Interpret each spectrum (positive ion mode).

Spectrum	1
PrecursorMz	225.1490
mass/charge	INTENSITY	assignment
109.1013	1.000	C8H13+ loss of C5H8O3
207.1381	0.871	C13H19O2+ loss of H2O
98.9843	0.598
179.1068	0.532	C11H15O2+ loss of C2H6O
207.1020	0.522
149.0963	0.441	C10H13O+ loss of C3H8O2
225.1463	0.441	C13H21O3+ (precursor)
107.0856	0.367	C8H11+ loss of C5H10O3
123.0805	0.366	C8H11O+ loss of C5H10O2
161.0963	0.341	C11H13O+ loss of C2H8O2
189.1276	0.331	C13H17O+ loss of 2 H2O
121.1013	0.316	C9H13+ loss of C4H8O3
123.0441	0.286	C7H7O2+ loss of C6H14O
127.0156	0.285
161.1326	0.269	C12H17+ loss of CH2O2 + H2O
95.0857	0.262	C7H11+ loss of C6H10O3
119.0857	0.256	C9H11+ loss of C4H10O3
93.0700	0.255	C7H9+ loss of C6H12O3
$$$$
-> C13H21O3+; most likely C13H20O3 as [M+H]+. No structure assigned. Eluted at 5.4 min.

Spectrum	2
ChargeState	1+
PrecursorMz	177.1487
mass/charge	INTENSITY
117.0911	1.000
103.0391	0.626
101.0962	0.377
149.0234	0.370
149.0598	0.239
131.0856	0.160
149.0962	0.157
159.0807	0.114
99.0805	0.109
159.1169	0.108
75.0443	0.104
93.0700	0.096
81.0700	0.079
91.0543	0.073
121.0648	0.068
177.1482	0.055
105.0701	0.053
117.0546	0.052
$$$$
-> C9H21O3+; most likely C9H20O3 as [M+H]+. No structure assigned. Eluted at 5.4 min.

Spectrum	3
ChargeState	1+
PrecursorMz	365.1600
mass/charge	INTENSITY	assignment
347.1848	1.000
307.1515	0.862
301.1439	0.764	C18H21O4+ loss of CH2O2 + H2O
347.1491	0.658	C19H23O6+ loss of H2O
329.1389	0.530	C19H21O5+ loss of 2 H2O
319.1553	0.472
255.1376	0.402	C17H19O2+ loss of C2H6O5
283.1336	0.390	C18H19O3+ loss of CH6O4
241.1218	0.364	C16H17O2+ loss of C3H8O5
273.1491	0.359	C17H21O3+ loss of C2H4O4
329.1757	0.343
259.1332	0.327	C16H19O3+ loss of C3H6O4
171.1167	0.307	C13H15+ loss of C6H10O7
99.0441	0.293	C5H7O2+
213.1271	0.283	C15H17O+ loss of C4H8O6
287.1292	0.273
157.1011	0.270	C12H13+
173.0960	0.265	C12H13O+ loss of C7H12O6
$$$$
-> C19H25O7+; most likely C19H24O7 as [M+H]+. No structure assigned. Eluted at 5.4 min.

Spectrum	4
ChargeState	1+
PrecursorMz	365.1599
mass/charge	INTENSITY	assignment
301.1436	1.000	C18H21O4+ loss of CH2O2 + H2O
347.1848	0.885
347.1489	0.861	C19H23O6+ loss of H2O
365.1579	0.783	C19H25O7+ (precursor)
319.1548	0.649	C18H23O5+ loss of CH2O2
307.1519	0.646
255.1381	0.639	C17H19O2+ loss of C2H6O5
329.1388	0.609	C19H21O5+ loss of 2 H2O
241.1223	0.536	C16H17O2+ loss of C3H8O5
283.1329	0.522	C18H19O3+ loss of CH6O4
287.1282	0.464	C17H19O4+ loss of C2H6O3
259.1320	0.459	C16H19O3+ loss of C3H6O4
273.1488	0.425	C17H21O3+ loss of C2H4O4
213.1275	0.413	C15H17O+ loss of C4H8O6
329.1748	0.410
171.1167	0.384	C13H15+ loss of C6H10O7
157.1011	0.357	C12H13+
173.0960	0.355	C12H13O+ loss of C7H12O6
$$$$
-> C19H25O7+; most likely C19H24O7 as [M+H]+. No structure assigned. Eluted at 5.7 min.

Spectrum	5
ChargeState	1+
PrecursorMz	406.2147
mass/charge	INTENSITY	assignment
406.2152	1.000	C23H33ClNO3+ (precursor)
388.2061	0.143
308.1778	0.106	C18H27ClNO+ loss of C5H6O2
152.0707	0.104	C8H10NO2+
91.0543	0.068	C7H7+
127.0310	0.064	C7H8Cl+
126.0551	0.050	C6H8NO2+
166.0864	0.041	C9H12NO2+
234.1492	0.028	C14H20NO2+ loss of C9H13ClO
93.0700	0.026	C7H9+
244.1687	0.025
352.2285	0.024
216.1749	0.024	C15H22N+ loss of C8H11ClO3
216.1393	0.023	C14H18NO+ loss of C9H15ClO2
81.0701	0.021	C6H9+
150.0913	0.020	C9H12NO+
119.0857	0.019	C9H11+
79.0545	0.018	C6H7+
$$$$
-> Ion formula probably C23H33ClNO3+. Eluted at 5.7 min.

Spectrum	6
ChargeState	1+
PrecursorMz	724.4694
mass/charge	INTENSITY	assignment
89.0598	1.000	C4H9O2+
133.0860	0.859	C6H13O3+
177.1123	0.246	C8H17O4+
87.0442	0.189	C4H7O2+
99.0807	0.171	C6H11O+
231.1593	0.068	C12H23O4+
143.1068	0.053	C8H15O2+
195.1226	0.051	C8H19O5+
81.0701	0.050	C6H9+
239.1490	0.037
707.4437	0.037
131.0701	0.034
175.0974	0.034
221.1392	0.033
151.0754	0.033
107.0704	0.030
539.5090	0.029
113.0966	0.028
$$$$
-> Ion formula probably C32H70NO16+. Eluted at 5.8 min.
Chance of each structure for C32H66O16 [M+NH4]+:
- OCCOCCOCCOCCOCCOCCOCCOCCCCOCCOCCOCCOCCOCCOCCOCCO (in silico), p=0.11
- CCOCCOCCOCCOCCOCCOCCOCCOCCOCCOCCOCCOCCOCCOCCOCCO, p=0.04
- something else, p=0.85

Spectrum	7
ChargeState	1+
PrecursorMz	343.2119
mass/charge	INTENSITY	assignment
165.0912	1.000	C10H13O2+ loss of C8H18O4
211.0964	0.956	C11H15O4+ loss of C7H16O2
193.0860	0.799
137.1326	0.476	C10H17+
251.1275	0.429
205.1223	0.374
267.1596	0.307	C15H23O4+ loss of C3H8O2
233.1175	0.300
147.0806	0.294	C10H11O+ loss of C8H20O5
203.1429	0.290
343.2072	0.286
249.1486	0.274	C15H21O3+ loss of C3H10O3
123.0805	0.259	C8H11O+
195.0653	0.257
227.1269	0.223	C12H19O4+ loss of C6H12O2
107.0854	0.202	C8H11+
307.1909	0.191	C18H27O4+ loss of 2 H2O
167.0707	0.185	C9H11O3+ loss of C9H20O3
$$$$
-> C18H31O6+; most likely C18H30O6 as [M+H]+. No structure assigned. Eluted at 5.8 min.

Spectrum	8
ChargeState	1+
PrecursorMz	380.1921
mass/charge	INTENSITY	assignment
155.0704	1.000	C8H11O3+
87.0442	0.941	C4H7O2+
173.0810	0.613	C8H13O4+
191.0915	0.380	C8H15O5+ loss of C8H15NO4
363.1804	0.357
345.1698	0.333
259.1174	0.310	C12H19O6+ loss of C4H11NO3
105.0547	0.223	C4H9O3+
345.1328	0.142
363.1432	0.140
317.1749	0.140
299.1646	0.130
327.1598	0.129
277.1283	0.127	C12H21O7+ loss of C4H9NO2
317.1386	0.127
362.1622	0.108
281.1541	0.085
303.1588	0.085
$$$$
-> Tentatively CC(O)CC(=O)OC(C)CC(=O)OC(C)CC(=O)OC(C)CC(=O)O (C16H26O9, [M+NH4]+). Eluted at 6.3 min.
Chance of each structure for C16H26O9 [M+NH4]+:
- CC(O)CC(=O)OC(C)CC(=O)OC(C)CC(=O)OC(C)CC(=O)O, p=0.68
- something else, p=0.32

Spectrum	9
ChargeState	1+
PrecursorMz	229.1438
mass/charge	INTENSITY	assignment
147.1168	1.000	C11H15+ loss of CH6O4
165.1274	0.985	C11H17O+ loss of CH2O2 + H2O
193.1223	0.985	C12H17O2+ loss of 2 H2O
229.1432	0.474	C12H21O4+ (precursor)
105.0699	0.204	C8H9+ loss of C4H12O4
119.0856	0.160	C9H11+ loss of C3H10O4
123.1168	0.131	C9H15+ loss of C3H6O4
121.1011	0.114	C9H13+ loss of C3H8O4
175.1118	0.109	C12H15O+ loss of 3 H2O
107.0856	0.097	C8H11+ loss of C4H10O4
83.0493	0.094	C5H7O+ loss of C7H14O3
109.0649	0.089	C7H9O+ loss of C5H12O3
137.0960	0.085	C9H13O+ loss of C3H8O3
81.0700	0.085	C6H9+ loss of C6H12O4
194.1257	0.081
165.0910	0.066	C10H13O2+ loss of C2H8O2
152.1152	0.064
136.0838	0.062
$$$$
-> A weak lead: FA 12:2;O2, C12H20O4, [M+H]+. Eluted at 6.4 min.

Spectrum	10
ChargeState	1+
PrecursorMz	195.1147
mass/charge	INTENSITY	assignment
195.1145	1.000	C8H20O3P+ (precursor)
125.0362	0.149	C3H10O3P+ loss of C5H10
139.0518	0.139	C4H12O3P+ loss of C4H8
137.0961	0.083
121.1012	0.066
153.0676	0.060	C5H14O3P+ loss of C3H6
137.0363	0.043	C4H10O3P+ loss of C4H10
177.1039	0.039
121.0414	0.037
177.1274	0.027
135.0570	0.024
123.0206	0.019	C3H8O3P+ loss of C5H12
151.0520	0.019	C5H12O3P+ loss of C3H8
149.1326	0.019
119.0856	0.017
107.0855	0.016	C8H11+ loss of H9O3P
135.1168	0.014
83.0857	0.014	C6H11+ loss of C2H9O3P
$$$$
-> Tentatively Octylphosphonic acid, CCCCCCCCP(=O)(O)O or a related isomer (C8H19O3P, [M+H]+). Eluted at 6.8 min.
Chance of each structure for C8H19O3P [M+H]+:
- Octylphosphonic acid, CCCCCCCCP(=O)(O)O, p=0.42
- something else, p=0.58

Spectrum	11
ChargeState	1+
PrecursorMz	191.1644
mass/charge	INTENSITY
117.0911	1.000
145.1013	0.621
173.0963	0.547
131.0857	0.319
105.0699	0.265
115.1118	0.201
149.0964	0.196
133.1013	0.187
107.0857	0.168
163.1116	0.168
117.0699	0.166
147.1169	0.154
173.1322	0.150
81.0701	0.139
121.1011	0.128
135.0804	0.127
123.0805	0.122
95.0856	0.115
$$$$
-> C10H23O3+; most likely C10H22O3 as [M+H]+. No structure assigned. Eluted at 6.8 min.

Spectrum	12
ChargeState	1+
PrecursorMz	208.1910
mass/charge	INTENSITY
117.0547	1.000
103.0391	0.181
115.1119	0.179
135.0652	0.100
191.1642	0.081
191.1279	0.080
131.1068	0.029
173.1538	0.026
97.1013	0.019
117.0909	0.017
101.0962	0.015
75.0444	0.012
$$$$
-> C10H26NO3+; most likely C10H22O3 as [M+NH4]+. No structure assigned. Some main peaks are unassigned, so the spectrum may be mixed. Eluted at 6.9 min.

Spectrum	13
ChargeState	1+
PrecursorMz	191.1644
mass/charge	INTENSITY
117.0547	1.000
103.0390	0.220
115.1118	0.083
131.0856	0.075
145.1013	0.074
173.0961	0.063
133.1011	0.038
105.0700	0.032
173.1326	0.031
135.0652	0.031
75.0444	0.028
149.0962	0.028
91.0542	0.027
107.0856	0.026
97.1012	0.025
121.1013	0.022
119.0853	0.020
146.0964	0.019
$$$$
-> Ion formula probably C10H23O3+. A better scan would help confirm this. Some main peaks are unassigned, so the spectrum may be mixed. Eluted at 7.1 min.

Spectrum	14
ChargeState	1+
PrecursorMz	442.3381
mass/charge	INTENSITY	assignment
117.0911	1.000	C6H13O2+
175.1330	0.400	C9H19O3+
99.0441	0.332	C5H7O2+
89.0598	0.156	C4H9O2+
115.0755	0.155	C6H11O2+
233.1748	0.152	C12H25O4+
425.3108	0.108	C21H45O8+ loss of NH3
133.0859	0.094	C6H13O3+
99.0805	0.073	C6H11O+
117.0548	0.040	C5H9O3+
101.0960	0.038
81.0701	0.035
407.1702	0.030
291.2173	0.030
157.1224	0.030
87.0442	0.028
389.1990	0.028
177.1124	0.025
$$$$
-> Tentatively PPG (7), CC(O)COC(C)COC(C)COC(C)COC(C)COC(C)COC(C)CO or a related isomer (C21H44O8, [M+NH4]+). Eluted at 7.1 min.
Chance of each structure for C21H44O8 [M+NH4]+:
- PPG (7), CC(O)COC(C)COC(C)COC(C)COC(C)COC(C)COC(C)CO, p=0.08
- OCCCOCCCOCCCOCCCOCCCOCCCOCCCO, p=0.03
- something else, p=0.89

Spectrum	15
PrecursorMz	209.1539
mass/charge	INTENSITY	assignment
209.1540	1.000	C13H21O2+ (precursor)
136.0475	0.289
153.0911	0.197	C9H13O2+ loss of C4H8
135.0441	0.148
75.1000	0.057
191.1431	0.054	C13H19O+ loss of H2O
107.0856	0.051	C8H11+ loss of C5H10O2
93.0700	0.043	C7H9+ loss of C6H12O2
135.0804	0.040	C9H11O+ loss of C4H10O
125.0962	0.040	C8H13O+ loss of C5H8O
149.0962	0.039	C10H13O+ loss of C3H8O
121.1012	0.037	C9H13+ loss of C4H8O2
173.1327	0.033	C13H17+ loss of 2 H2O
100.0757	0.032
123.0805	0.028	C8H11O+ loss of C5H10O
131.0857	0.028	C10H11+ loss of C3H10O2
111.0806	0.027	C7H11O+ loss of C6H10O
149.1326	0.026	C11H17+ loss of C2H4O2
$$$$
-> C13H21O2+; most likely C13H20O2 as [M+H]+. No structure assigned. Eluted at 7.4 min.

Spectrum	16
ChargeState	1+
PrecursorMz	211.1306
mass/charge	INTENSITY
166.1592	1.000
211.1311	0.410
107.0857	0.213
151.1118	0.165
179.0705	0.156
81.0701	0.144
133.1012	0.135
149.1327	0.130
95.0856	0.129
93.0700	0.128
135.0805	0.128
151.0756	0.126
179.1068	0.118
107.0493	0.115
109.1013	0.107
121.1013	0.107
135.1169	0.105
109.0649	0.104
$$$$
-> Ion formula probably C10H20NaO3+. This ion alone may not settle the call. Eluted at 7.4 min.

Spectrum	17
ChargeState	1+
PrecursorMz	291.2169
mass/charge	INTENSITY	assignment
157.1224	1.000	C9H17O2+ loss of C6H14O3
99.0805	0.860	C6H11O+ loss of C9H20O4
273.1488	0.733
81.0702	0.621	C6H9+
227.1433	0.574
115.0755	0.572	C6H11O2+ loss of C9H20O3
245.1536	0.534
273.1849	0.450
231.1377	0.405
157.1021	0.388	C12H13+ loss of C3H18O5
145.1012	0.379	C11H13+ loss of C4H18O5
171.1169	0.345
119.0856	0.321	C9H11+ loss of C6H20O5
133.1012	0.301	C10H13+ loss of C5H18O5
93.0700	0.289	C7H9+ loss of C8H22O5
175.1120	0.286	C12H15O+ loss of C3H16O4
273.1130	0.284
161.0958	0.277
$$$$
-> Ion formula probably C15H31O5+. A better scan would help confirm this. Eluted at 7.5 min.

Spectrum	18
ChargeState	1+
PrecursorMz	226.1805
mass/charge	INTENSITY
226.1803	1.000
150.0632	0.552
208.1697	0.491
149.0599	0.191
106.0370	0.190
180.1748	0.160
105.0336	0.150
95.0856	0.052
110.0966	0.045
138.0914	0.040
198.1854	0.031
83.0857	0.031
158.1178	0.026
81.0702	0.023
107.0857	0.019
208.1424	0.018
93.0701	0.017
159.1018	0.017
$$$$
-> The ion is C13H24NO2+. A better scan would help confirm this. Eluted at 7.5 min.

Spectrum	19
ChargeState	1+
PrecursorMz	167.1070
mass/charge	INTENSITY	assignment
84.9599	1.000
167.1068	0.898	C10H15O2+ (precursor)
121.1012	0.692	C9H13+ loss of CH2O2
149.0962	0.549	C10H13O+ loss of H2O
93.0700	0.542	C7H9+ loss of C3H6O2
97.0285	0.501	C5H5O2+ loss of C5H10
131.0856	0.461	C10H11+ loss of 2 H2O
111.0441	0.381	C6H7O2+ loss of C4H8
107.0856	0.368	C8H11+ loss of C2H4O2
121.0649	0.316	C8H9O+ loss of C2H6O
79.0545	0.278	C6H7+ loss of C4H8O2
81.0701	0.264	C6H9+ loss of C4H6O2
109.0649	0.173	C7H9O+ loss of C3H6O
91.0543	0.169	C7H7+ loss of C3H8O2
102.9703	0.155
95.0856	0.145	C7H11+ loss of C3H4O2
139.1118	0.142	C9H15O+ loss of CO
85.0649	0.111	C5H9O+ loss of C5H6O
$$$$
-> The ion is C10H15O2+. Eluted at 7.7 min.

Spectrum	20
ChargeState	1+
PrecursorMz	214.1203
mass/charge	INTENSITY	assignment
214.1203	1.000	C12H17NNaO+ (precursor)
141.0006	0.105
121.1012	0.092	C9H13+ loss of C3H4NNaO
161.1324	0.062	C12H17+ loss of NNaO
95.0857	0.058	C7H11+ loss of C5H6NNaO
81.0702	0.053	C6H9+ loss of C6H8NNaO
158.0275	0.044
105.0699	0.038	C8H9+ loss of C4H8NNaO
95.0493	0.037	C6H7O+ loss of C6H10NNa
93.0700	0.035	C7H9+ loss of C5H8NNaO
139.1119	0.031	C9H15O+ loss of C3H2NNa
109.1011	0.031	C8H13+ loss of C4H4NNaO
178.1671	0.029
119.0859	0.023	C9H11+ loss of C3H6NNaO
196.1696	0.023
122.1045	0.021
97.1008	0.018	C7H13+ loss of C5H4NNaO
96.0888	0.017
$$$$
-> Ion formula probably C12H17NNaO+. Eluted at 8.0 min.

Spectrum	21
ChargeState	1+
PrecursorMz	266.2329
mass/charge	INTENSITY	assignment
115.1118	1.000	C7H15O+ loss of C6H17NO3
173.1537	0.941	C10H21O2+ loss of C3H11NO2
249.2063	0.491	C13H29O4+ loss of NH3
117.0911	0.423	C6H13O2+ loss of C7H19NO2
97.1013	0.073	C7H13+ loss of C6H19NO4
101.0962	0.049	C6H13O+ loss of C7H19NO3
99.0805	0.018
231.1958	0.018
175.1330	0.018
135.1016	0.017
$$$$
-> [M+NH4]+ of C13H28O4, probably Tri(propylene glycol) butyl ether, CCCCOCC(C)OCC(C)OCC(C)O. Likely class: Organooxygen compounds. Eluted at 8.1 min.
Chance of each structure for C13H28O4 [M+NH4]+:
- Tri(propylene glycol) butyl ether, CCCCOCC(C)OCC(C)OCC(C)O, p=0.71
- 3-[3-(3-butoxypropoxy)propoxy]propan-1-ol, CCCCOCCCOCCCOCCCO, p=0.08
- something else, p=0.21

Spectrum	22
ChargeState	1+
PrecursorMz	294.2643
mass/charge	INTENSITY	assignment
115.1119	1.000	C7H15O+ loss of C8H21NO3
173.1538	0.979
249.2063	0.769	C13H29O4+ loss of C2H7N
117.0911	0.367	C6H13O2+ loss of C9H23NO2
157.0500	0.076
97.1012	0.067	C7H13+ loss of C8H23NO4
276.2017	0.059
294.2615	0.057	C15H36NO4+ (precursor)
101.0962	0.046	C6H13O+ loss of C9H23NO3
231.1383	0.039
277.1442	0.028
231.1961	0.026
115.0755	0.025
276.1663	0.024
119.0857	0.024
175.1333	0.024
259.1334	0.023
259.1700	0.022
$$$$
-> C15H36NO4+; most likely C15H32O4 as [M+NH4]+. No structure assigned. Eluted at 8.1 min.
Chance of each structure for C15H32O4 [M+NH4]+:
- 1-[2-[2-(2-ethoxypropoxy)propoxy]propoxy]butane, CCCCOCC(C)OCC(C)OCC(C)OCC, p=0.11
- something else, p=0.89

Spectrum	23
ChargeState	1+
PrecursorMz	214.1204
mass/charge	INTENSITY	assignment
214.1205	1.000	C12H17NNaO+ (precursor)
133.1013	0.140	C10H13+ loss of C2H4NNaO
141.0007	0.121
95.0855	0.108	C7H11+ loss of C5H6NNaO
95.0492	0.072	C6H7O+ loss of C6H10NNa
161.1328	0.070	C12H17+ loss of NNaO
130.1225	0.066
150.1279	0.066	C10H16N+ loss of C2HNaO
81.0703	0.047	C6H9+ loss of C6H8NNaO
196.0759	0.046
158.0270	0.046
93.0703	0.040	C7H9+ loss of C5H8NNaO
85.1012	0.039	C6H13+ loss of C6H4NNaO
105.0699	0.035	C8H9+ loss of C4H8NNaO
107.0860	0.033	C8H11+ loss of C4H6NNaO
122.0681	0.031
100.0756	0.029	C5H10NO+ loss of C7H7Na
179.1430	0.029
$$$$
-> Ion formula probably C12H17NNaO+. A better scan would help confirm this. Eluted at 8.1 min.

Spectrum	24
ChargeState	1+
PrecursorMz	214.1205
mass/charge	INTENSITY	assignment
214.1206	1.000	C12H17NNaO+ (precursor)
140.9915	0.149
81.0701	0.083	C6H9+ loss of C6H8NNaO
141.0010	0.077
95.0854	0.067	C7H11+ loss of C5H6NNaO
109.1012	0.055	C8H13+ loss of C4H4NNaO
133.1013	0.037	C10H13+ loss of C2H4NNaO
179.1435	0.035
85.0650	0.033	C5H9O+ loss of C7H8NNa
169.1586	0.032
161.1329	0.032	C12H17+ loss of NNaO
85.1013	0.031	C6H13+ loss of C6H4NNaO
149.9407	0.031
95.0489	0.030	C6H7O+ loss of C6H10NNa
196.1415	0.030
97.0648	0.027	C6H9O+ loss of C6H8NNa
119.0851	0.027	C9H11+ loss of C3H6NNaO
93.0699	0.027	C7H9+ loss of C5H8NNaO
$$$$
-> Ion formula probably C12H17NNaO+. A better scan would help confirm this. Eluted at 8.2 min.

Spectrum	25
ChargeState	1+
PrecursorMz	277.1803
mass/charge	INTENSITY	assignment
157.0498	1.000
277.1790	0.954	C17H25O3+ (precursor)
259.1694	0.821	C17H23O2+ loss of H2O
145.1013	0.586	C11H13+ loss of C6H12O3
260.1107	0.567
121.1012	0.492	C9H13+ loss of C8H12O3
107.0857	0.414	C8H11+ loss of C9H14O3
241.1590	0.407	C17H21O+ loss of 2 H2O
119.0856	0.382	C9H11+ loss of C8H14O3
159.1169	0.374	C12H15+ loss of C5H10O3
171.1168	0.367	C13H15+ loss of C4H10O3
157.1013	0.365	C12H13+ loss of C5H12O3
213.1641	0.359	C16H21+ loss of CH2O2 + H2O
93.0699	0.328	C7H9+ loss of C10H16O3
259.1333	0.313
217.1225	0.309	C14H17O2+ loss of C3H8O
81.0702	0.296	C6H9+ loss of C11H16O3
91.0544	0.292	C7H7+ loss of C10H18O3
$$$$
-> The ion is C17H25O3+. Eluted at 8.2 min.

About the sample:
Source given for the study: environmental samples
MS platform: Q Exactive
Preparation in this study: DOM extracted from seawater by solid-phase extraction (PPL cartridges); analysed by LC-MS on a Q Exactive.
Method: Q Exactive LC-MS
Extract: solid-phase extraction (PPL)
Setting: coral reef
Material: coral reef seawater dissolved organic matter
Title: DOM - Curacao Coral Reef
Repository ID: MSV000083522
